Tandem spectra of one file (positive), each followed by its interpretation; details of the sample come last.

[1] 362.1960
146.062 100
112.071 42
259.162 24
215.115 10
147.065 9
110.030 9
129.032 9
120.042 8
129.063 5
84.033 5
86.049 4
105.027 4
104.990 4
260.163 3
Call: Tentative composition C20H28NO5+. Some main peaks are unassigned, so the spectrum may be mixed. Elutes at 3.6 min.

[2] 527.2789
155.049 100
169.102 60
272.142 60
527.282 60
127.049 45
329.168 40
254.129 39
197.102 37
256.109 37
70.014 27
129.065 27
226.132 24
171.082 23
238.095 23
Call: By mass alone: 169.102 C13H13+. Elutes at 1.6 min.

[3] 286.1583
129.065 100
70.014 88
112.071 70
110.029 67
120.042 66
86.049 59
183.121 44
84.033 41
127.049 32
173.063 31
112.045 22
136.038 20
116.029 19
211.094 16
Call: No annotation. Elutes at 1.9 min.

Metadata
Organism or sample type: Paenibacillus peoriae
Mass spectrometer: impact HD
Preparation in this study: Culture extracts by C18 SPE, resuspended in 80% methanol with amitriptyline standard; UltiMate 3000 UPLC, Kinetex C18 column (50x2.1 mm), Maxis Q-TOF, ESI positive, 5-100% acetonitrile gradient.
Extract: methanol
Medium: DSMZ medium 1
Setting: growth temperature 30 C
Strain: DSM 8320
Study: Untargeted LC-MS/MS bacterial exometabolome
